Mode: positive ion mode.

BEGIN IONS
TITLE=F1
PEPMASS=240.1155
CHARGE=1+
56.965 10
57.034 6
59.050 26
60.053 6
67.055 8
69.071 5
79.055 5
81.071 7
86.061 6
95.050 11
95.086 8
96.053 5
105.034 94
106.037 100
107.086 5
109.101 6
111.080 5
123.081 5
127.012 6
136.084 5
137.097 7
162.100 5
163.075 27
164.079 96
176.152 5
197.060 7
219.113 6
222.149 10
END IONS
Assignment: Low-mass fragments fit 137.097 C9H13O+, 109.101 C8H13+, 95.086 C7H11+, 86.061 C4H8NO+, 81.071 C6H9+, 79.055 C6H7+, 69.071 C5H9+, 67.055 C5H7+, 59.050 C3H7O+, 57.034 C3H5O+. tR 4.4 min.

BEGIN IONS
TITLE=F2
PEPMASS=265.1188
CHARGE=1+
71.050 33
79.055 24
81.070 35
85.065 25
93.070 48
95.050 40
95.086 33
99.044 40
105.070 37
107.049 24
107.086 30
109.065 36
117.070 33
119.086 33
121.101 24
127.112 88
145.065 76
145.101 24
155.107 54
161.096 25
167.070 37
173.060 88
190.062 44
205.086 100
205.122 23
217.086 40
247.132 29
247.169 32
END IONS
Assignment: Ion formula probably C13H17N2O4+. This scan alone may not settle the call. tR 4.4 min.
Peak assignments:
205.086: C12H13O3+ (loss of CH4N2O)
190.062: C11H10O3+•
173.060: C11H9O2+ (loss of C2H8N2O2)
167.070: C9H11O3+ (loss of C4H6N2O)
161.096: C11H13O+
155.107: C9H15O2+
145.101: C11H13+
145.065: C10H9O+
119.086: C9H11+
117.070: C9H9+
109.065: C7H9O+
107.086: C8H11+
107.049: C7H7O+
105.070: C8H9+
99.044: C5H7O2+
95.086: C7H11+
95.050: C6H7O+
93.070: C7H9+
85.065: C5H9O+
81.070: C6H9+
79.055: C6H7+
71.050: C4H7O+

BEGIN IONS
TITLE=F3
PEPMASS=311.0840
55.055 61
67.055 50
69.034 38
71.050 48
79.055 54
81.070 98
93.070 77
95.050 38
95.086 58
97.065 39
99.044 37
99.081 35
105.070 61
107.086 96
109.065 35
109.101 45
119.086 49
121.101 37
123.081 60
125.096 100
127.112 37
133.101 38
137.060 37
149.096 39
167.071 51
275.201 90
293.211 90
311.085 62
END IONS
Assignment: Ranked ion formulas (unconfirmed): C18H16O3P+ (88% of fragment height); C19H16ClO2+ (83% of fragment height). Low-mass fragments fit 119.086 C9H11+, 109.101 C8H13+, 107.086 C8H11+, 105.070 C8H9+, 95.086 C7H11+, 93.070 C7H9+, 81.070 C6H9+, 79.055 C6H7+, 71.050 C4H7O+, 69.034 C4H5O+, 67.055 C5H7+, 55.055 C4H7+. tR 4.4 min.

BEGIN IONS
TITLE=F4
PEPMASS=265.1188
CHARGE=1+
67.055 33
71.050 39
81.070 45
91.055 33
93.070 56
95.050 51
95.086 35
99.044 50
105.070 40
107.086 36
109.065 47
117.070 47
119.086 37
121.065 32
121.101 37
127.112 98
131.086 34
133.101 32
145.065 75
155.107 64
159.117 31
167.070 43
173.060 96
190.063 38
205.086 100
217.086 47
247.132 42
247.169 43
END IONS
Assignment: Ion formula probably C13H17N2O4+. This scan alone may not settle the call. tR 4.4 min.
Peak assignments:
205.086: C12H13O3+ (loss of CH4N2O)
190.063: C11H10O3+•
173.060: C11H9O2+ (loss of C2H8N2O2)
167.070: C9H11O3+ (loss of C4H6N2O)
159.117: C12H15+
155.107: C9H15O2+
145.065: C10H9O+
133.101: C10H13+
131.086: C10H11+
121.065: C8H9O+
119.086: C9H11+
117.070: C9H9+
109.065: C7H9O+
107.086: C8H11+
105.070: C8H9+
99.044: C5H7O2+
95.086: C7H11+
95.050: C6H7O+
93.070: C7H9+
91.055: C7H7+
81.070: C6H9+
71.050: C4H7O+
67.055: C5H7+

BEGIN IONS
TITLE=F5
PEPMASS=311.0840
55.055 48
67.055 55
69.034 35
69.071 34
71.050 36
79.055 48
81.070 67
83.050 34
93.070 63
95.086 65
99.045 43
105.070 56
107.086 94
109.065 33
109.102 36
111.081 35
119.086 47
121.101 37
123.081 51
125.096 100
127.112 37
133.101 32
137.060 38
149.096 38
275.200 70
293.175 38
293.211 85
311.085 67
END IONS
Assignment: Low-mass fragments fit 119.086 C9H11+, 109.102 C8H13+, 107.086 C8H11+, 105.070 C8H9+, 95.086 C7H11+, 93.070 C7H9+, 83.050 C5H7O+, 81.070 C6H9+, 79.055 C6H7+, 71.050 C4H7O+, 69.071 C5H9+, 69.034 C4H5O+, 67.055 C5H7+, 55.055 C4H7+. tR 4.4 min.

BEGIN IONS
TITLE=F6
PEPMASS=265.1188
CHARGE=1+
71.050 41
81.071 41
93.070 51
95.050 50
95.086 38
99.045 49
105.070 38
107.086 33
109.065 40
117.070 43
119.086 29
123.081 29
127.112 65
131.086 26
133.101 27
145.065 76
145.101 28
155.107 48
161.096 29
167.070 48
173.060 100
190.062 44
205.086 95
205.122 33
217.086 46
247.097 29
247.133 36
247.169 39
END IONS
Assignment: Ion formula probably C13H17N2O4+. This scan alone may not settle the call. tR 4.4 min.
Peak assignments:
205.086: C12H13O3+ (loss of CH4N2O)
190.062: C11H10O3+•
173.060: C11H9O2+ (loss of C2H8N2O2)
167.070: C9H11O3+ (loss of C4H6N2O)
161.096: C11H13O+
155.107: C9H15O2+
145.101: C11H13+
145.065: C10H9O+
133.101: C10H13+
131.086: C10H11+
123.081: C8H11O+
119.086: C9H11+
117.070: C9H9+
109.065: C7H9O+
107.086: C8H11+
105.070: C8H9+
99.045: C5H7O2+
95.086: C7H11+
95.050: C6H7O+
93.070: C7H9+
81.071: C6H9+
71.050: C4H7O+

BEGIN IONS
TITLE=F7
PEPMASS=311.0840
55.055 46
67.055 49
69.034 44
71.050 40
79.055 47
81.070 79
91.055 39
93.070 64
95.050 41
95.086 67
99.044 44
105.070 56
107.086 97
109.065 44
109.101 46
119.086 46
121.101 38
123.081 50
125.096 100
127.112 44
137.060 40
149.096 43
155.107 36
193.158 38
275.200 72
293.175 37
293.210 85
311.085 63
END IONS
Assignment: Low-mass fragments fit 119.086 C9H11+, 109.101 C8H13+, 107.086 C8H11+, 105.070 C8H9+, 95.086 C7H11+, 95.050 C6H7O+, 93.070 C7H9+, 91.055 C7H7+, 81.070 C6H9+, 79.055 C6H7+, 71.050 C4H7O+, 69.034 C4H5O+, 67.055 C5H7+, 55.055 C4H7+. Often a marker: 91.055 (benzyl or tropylium); isomers are possible. tR 4.4 min.

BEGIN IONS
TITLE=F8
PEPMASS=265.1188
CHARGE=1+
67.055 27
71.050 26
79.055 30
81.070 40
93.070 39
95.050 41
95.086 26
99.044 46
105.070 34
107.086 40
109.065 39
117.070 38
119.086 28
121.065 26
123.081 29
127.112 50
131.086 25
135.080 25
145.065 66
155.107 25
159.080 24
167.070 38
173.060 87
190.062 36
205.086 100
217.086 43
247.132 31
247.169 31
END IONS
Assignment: Ion formula probably C13H17N2O4+. This scan alone may not settle the call. tR 4.5 min.
Peak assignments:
205.086: C12H13O3+ (loss of CH4N2O)
190.062: C11H10O3+•
173.060: C11H9O2+ (loss of C2H8N2O2)
167.070: C9H11O3+ (loss of C4H6N2O)
159.080: C11H11O+
155.107: C9H15O2+
145.065: C10H9O+
135.080: C9H11O+
131.086: C10H11+
123.081: C8H11O+
121.065: C8H9O+
119.086: C9H11+
117.070: C9H9+
109.065: C7H9O+
107.086: C8H11+
105.070: C8H9+
99.044: C5H7O2+
95.086: C7H11+
95.050: C6H7O+
93.070: C7H9+
81.070: C6H9+
79.055: C6H7+
71.050: C4H7O+
67.055: C5H7+

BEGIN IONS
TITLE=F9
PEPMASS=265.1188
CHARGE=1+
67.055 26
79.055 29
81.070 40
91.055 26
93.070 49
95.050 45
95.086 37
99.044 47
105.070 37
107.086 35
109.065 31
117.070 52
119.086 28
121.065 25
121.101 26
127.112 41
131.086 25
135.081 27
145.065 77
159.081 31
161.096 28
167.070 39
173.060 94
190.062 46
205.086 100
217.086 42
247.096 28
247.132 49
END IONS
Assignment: Ion formula probably C13H17N2O4+. tR 4.5 min.
Peak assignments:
205.086: C12H13O3+ (loss of CH4N2O)
190.062: C11H10O3+•
173.060: C11H9O2+ (loss of C2H8N2O2)
167.070: C9H11O3+ (loss of C4H6N2O)
161.096: C11H13O+
159.081: C11H11O+
145.065: C10H9O+
135.081: C9H11O+
131.086: C10H11+
121.065: C8H9O+
119.086: C9H11+
117.070: C9H9+
109.065: C7H9O+
107.086: C8H11+
105.070: C8H9+
99.044: C5H7O2+
95.086: C7H11+
95.050: C6H7O+
93.070: C7H9+
91.055: C7H7+
81.070: C6H9+
79.055: C6H7+
67.055: C5H7+

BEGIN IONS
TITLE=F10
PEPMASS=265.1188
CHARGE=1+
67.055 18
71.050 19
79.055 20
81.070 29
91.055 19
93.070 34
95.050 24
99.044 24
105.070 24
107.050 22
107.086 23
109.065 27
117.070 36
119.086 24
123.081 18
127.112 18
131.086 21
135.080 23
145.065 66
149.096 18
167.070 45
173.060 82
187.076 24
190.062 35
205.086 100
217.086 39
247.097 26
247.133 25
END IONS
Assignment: Ion formula probably C13H17N2O4+. This scan alone may not settle the call. tR 4.5 min.
Peak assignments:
205.086: C12H13O3+ (loss of CH4N2O)
190.062: C11H10O3+•
187.076: C12H11O2+ (loss of CH6N2O2)
173.060: C11H9O2+ (loss of C2H8N2O2)
167.070: C9H11O3+ (loss of C4H6N2O)
149.096: C10H13O+
145.065: C10H9O+
135.080: C9H11O+
131.086: C10H11+
123.081: C8H11O+
119.086: C9H11+
117.070: C9H9+
109.065: C7H9O+
107.086: C8H11+
107.050: C7H7O+
105.070: C8H9+
99.044: C5H7O2+
95.050: C6H7O+
93.070: C7H9+
91.055: C7H7+
81.070: C6H9+
79.055: C6H7+
71.050: C4H7O+
67.055: C5H7+

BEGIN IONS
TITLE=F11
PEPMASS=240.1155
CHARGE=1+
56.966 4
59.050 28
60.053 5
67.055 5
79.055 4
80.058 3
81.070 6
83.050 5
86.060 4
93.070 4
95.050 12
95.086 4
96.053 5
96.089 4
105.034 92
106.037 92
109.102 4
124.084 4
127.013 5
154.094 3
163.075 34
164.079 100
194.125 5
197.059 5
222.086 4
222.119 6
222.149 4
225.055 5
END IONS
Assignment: Low-mass fragments fit 81.070 C6H9+, 59.050 C3H7O+. tR 4.5 min.

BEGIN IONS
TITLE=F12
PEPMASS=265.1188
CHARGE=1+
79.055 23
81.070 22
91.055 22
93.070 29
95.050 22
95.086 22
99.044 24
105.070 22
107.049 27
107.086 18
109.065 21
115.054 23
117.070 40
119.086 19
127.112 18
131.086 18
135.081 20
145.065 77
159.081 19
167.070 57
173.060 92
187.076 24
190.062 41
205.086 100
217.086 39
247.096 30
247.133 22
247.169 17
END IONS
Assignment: Ion formula probably C13H17N2O4+. This scan alone may not settle the call. tR 4.5 min.
Peak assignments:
205.086: C12H13O3+ (loss of CH4N2O)
190.062: C11H10O3+•
187.076: C12H11O2+ (loss of CH6N2O2)
173.060: C11H9O2+ (loss of C2H8N2O2)
167.070: C9H11O3+ (loss of C4H6N2O)
159.081: C11H11O+
145.065: C10H9O+
135.081: C9H11O+
131.086: C10H11+
119.086: C9H11+
117.070: C9H9+
115.054: C9H7+
109.065: C7H9O+
107.086: C8H11+
107.049: C7H7O+
105.070: C8H9+
99.044: C5H7O2+
95.086: C7H11+
95.050: C6H7O+
93.070: C7H9+
91.055: C7H7+
81.070: C6H9+
79.055: C6H7+

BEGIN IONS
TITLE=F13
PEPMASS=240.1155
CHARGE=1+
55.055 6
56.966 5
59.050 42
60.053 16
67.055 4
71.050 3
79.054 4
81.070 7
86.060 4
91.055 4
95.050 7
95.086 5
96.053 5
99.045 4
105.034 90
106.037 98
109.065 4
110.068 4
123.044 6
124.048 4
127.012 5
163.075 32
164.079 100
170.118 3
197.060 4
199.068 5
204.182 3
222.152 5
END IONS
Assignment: Low-mass fragments fit 95.086 C7H11+, 81.070 C6H9+, 59.050 C3H7O+, 55.055 C4H7+. tR 4.5 min.

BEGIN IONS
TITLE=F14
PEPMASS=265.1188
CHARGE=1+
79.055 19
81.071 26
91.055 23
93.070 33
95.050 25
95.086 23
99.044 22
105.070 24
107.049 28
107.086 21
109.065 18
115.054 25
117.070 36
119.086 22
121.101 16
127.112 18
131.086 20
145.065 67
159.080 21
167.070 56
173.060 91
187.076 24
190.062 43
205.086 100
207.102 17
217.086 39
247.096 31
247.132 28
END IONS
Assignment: Ion formula probably C13H17N2O4+. This scan alone may not settle the call. tR 4.5 min.
Peak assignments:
207.102: C12H15O3+ (loss of CH2N2O)
205.086: C12H13O3+ (loss of CH4N2O)
190.062: C11H10O3+•
187.076: C12H11O2+ (loss of CH6N2O2)
173.060: C11H9O2+ (loss of C2H8N2O2)
167.070: C9H11O3+ (loss of C4H6N2O)
159.080: C11H11O+
145.065: C10H9O+
131.086: C10H11+
119.086: C9H11+
117.070: C9H9+
115.054: C9H7+
109.065: C7H9O+
107.086: C8H11+
107.049: C7H7O+
105.070: C8H9+
99.044: C5H7O2+
95.086: C7H11+
95.050: C6H7O+
93.070: C7H9+
91.055: C7H7+
81.071: C6H9+
79.055: C6H7+

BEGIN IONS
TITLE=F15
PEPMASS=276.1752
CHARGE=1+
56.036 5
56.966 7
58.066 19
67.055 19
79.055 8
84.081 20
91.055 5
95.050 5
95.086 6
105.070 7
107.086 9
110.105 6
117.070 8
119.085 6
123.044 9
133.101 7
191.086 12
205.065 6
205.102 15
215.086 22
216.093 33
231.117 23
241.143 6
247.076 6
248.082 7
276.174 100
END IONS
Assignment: Tentatively cyclobenzaprine, CN(C)CCC=C1c2ccccc2C=Cc2ccccc21 or a related isomer (C20H21N, [M+H]+). tR 4.5 min.
Peak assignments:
276.174: C20H22N+ precursor
231.117: C18H15+ (loss of C2H7N)
216.093: C17H12+•
205.102: C16H13+ (loss of C4H9N)
191.086: C15H11+ (loss of C5H11N)
133.101: C10H13+
119.085: C9H11+
117.070: C9H9+
107.086: C8H11+
105.070: C8H9+
95.086: C7H11+
91.055: C7H7+
84.081: C5H10N+
79.055: C6H7+
67.055: C5H7+
58.066: C3H8N+
Ranked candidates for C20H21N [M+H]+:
cyclobenzaprine, CN(C)CCC=C1c2ccccc2C=Cc2ccccc21 (0.17)
something else (0.83)

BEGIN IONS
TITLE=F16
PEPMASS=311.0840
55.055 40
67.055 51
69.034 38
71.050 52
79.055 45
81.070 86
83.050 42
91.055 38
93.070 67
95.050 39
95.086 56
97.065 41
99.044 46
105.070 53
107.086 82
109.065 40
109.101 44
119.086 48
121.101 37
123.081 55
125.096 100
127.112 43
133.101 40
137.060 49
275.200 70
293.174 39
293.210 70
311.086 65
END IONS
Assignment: Ranked ion formulas (unconfirmed): C18H16O3P+ (89% of fragment height); C19H16ClO2+ (89% of fragment height). Low-mass fragments fit 119.086 C9H11+, 109.101 C8H13+, 107.086 C8H11+, 105.070 C8H9+, 95.086 C7H11+, 93.070 C7H9+, 91.055 C7H7+, 81.070 C6H9+, 79.055 C6H7+, 71.050 C4H7O+, 69.034 C4H5O+, 67.055 C5H7+, 55.055 C4H7+. Often a marker: 91.055 (benzyl or tropylium); isomers are possible. tR 4.5 min.

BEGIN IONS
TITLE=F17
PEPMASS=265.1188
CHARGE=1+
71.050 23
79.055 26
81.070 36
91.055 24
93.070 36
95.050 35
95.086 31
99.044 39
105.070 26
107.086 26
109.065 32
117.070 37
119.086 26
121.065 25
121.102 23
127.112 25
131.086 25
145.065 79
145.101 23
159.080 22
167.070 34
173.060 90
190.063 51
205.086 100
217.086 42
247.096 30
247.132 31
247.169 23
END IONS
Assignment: Ion formula probably C13H17N2O4+. tR 4.5 min.
Peak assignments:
205.086: C12H13O3+ (loss of CH4N2O)
190.063: C11H10O3+•
173.060: C11H9O2+ (loss of C2H8N2O2)
167.070: C9H11O3+ (loss of C4H6N2O)
159.080: C11H11O+
145.101: C11H13+
145.065: C10H9O+
131.086: C10H11+
121.065: C8H9O+
119.086: C9H11+
117.070: C9H9+
109.065: C7H9O+
107.086: C8H11+
105.070: C8H9+
99.044: C5H7O2+
95.086: C7H11+
95.050: C6H7O+
93.070: C7H9+
91.055: C7H7+
81.070: C6H9+
79.055: C6H7+
71.050: C4H7O+

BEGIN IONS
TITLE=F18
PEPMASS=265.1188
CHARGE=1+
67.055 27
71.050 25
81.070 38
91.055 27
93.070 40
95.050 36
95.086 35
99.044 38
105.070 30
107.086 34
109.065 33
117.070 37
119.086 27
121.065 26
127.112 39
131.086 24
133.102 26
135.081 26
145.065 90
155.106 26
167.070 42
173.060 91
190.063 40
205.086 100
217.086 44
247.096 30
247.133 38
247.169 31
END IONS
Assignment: Ion formula probably C13H17N2O4+. tR 4.5 min.
Peak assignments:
205.086: C12H13O3+ (loss of CH4N2O)
190.063: C11H10O3+•
173.060: C11H9O2+ (loss of C2H8N2O2)
167.070: C9H11O3+ (loss of C4H6N2O)
155.106: C9H15O2+
145.065: C10H9O+
135.081: C9H11O+
133.102: C10H13+
131.086: C10H11+
121.065: C8H9O+
119.086: C9H11+
117.070: C9H9+
109.065: C7H9O+
107.086: C8H11+
105.070: C8H9+
99.044: C5H7O2+
95.086: C7H11+
95.050: C6H7O+
93.070: C7H9+
91.055: C7H7+
81.070: C6H9+
71.050: C4H7O+
67.055: C5H7+

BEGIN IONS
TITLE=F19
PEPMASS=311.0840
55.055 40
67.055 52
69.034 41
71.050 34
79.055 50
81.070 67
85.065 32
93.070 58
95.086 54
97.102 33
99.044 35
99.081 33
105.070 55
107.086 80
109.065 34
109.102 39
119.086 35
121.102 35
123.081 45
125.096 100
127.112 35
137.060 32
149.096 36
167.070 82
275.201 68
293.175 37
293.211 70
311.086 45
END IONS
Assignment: Ranked ion formulas (unconfirmed): C18H16O3P+ (84% of fragment height). Low-mass fragments fit 119.086 C9H11+, 109.102 C8H13+, 107.086 C8H11+, 105.070 C8H9+, 97.102 C7H13+, 95.086 C7H11+, 93.070 C7H9+, 85.065 C5H9O+, 81.070 C6H9+, 79.055 C6H7+, 71.050 C4H7O+, 69.034 C4H5O+, 67.055 C5H7+, 55.055 C4H7+. tR 4.5 min.

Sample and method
Source given for the study: chemicals
Acquired on: Q Exactive Plus
Material: cyclobenzaprine
Dose: 0.00005 uM
Time: 45 min
Setting: Metal surface
Project: Swabbing Project Massive Documents data
Keywords: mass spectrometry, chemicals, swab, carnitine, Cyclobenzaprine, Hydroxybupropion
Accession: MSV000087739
